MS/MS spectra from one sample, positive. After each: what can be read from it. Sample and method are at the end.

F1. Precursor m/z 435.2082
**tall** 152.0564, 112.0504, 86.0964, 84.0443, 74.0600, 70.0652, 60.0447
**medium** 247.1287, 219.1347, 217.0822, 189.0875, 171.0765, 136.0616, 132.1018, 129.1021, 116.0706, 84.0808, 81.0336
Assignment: Ion C17H31N4O9+, likely [M+H]+ of C17H30N4O9; structure open. Estimated probability 0.85. Observed at 110 s.
Peak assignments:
- m/z 60.0447 C2H6NO+
- m/z 70.0652 C4H8N+
- m/z 74.0600 C3H8NO+
- m/z 81.0336 C5H5O+
- m/z 84.0443 C4H6NO+
- m/z 84.0808 C5H10N+
- m/z 86.0964 C5H12N+
- m/z 112.0504 C4H6N3O+
- m/z 116.0706 C5H10NO2+
- m/z 129.1021 C6H13N2O+
- m/z 132.1018 C6H14NO2+
- m/z 171.0765 C7H11N2O3+
- m/z 189.0875 C7H13N2O4+
- m/z 217.0822 C8H13N2O5+
- m/z 219.1347 C9H19N2O4+
- m/z 247.1287 C10H19N2O5+

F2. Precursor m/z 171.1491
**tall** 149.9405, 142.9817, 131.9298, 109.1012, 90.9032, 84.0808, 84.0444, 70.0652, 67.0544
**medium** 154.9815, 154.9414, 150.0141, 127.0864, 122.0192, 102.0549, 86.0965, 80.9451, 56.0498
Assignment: Tentative composition C9H19N2O+. A better scan would help confirm this. Much of the strong signal is not assigned to this ion. Observed at 110 s.

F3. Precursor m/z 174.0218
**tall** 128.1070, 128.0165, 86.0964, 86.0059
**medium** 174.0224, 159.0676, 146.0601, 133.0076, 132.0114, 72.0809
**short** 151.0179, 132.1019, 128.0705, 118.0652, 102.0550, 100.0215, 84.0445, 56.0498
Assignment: Tentative composition C6H8NO3S+. Observed at 109 s.

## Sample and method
Organism: Mus musculus
Acquired on: Q Exactive
Study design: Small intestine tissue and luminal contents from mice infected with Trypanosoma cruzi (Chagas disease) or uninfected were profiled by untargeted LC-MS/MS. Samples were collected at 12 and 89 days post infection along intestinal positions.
Distance from anus: 25 cm
Health: Chagas disease
Material: small intestine tissue
Setting: jejunum
Treatment: Trypanosoma cruzi infection
Method: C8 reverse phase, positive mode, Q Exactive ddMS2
Time: 12 days post infection
Title: Mice GIMap Small-Intestine Positive
Accession: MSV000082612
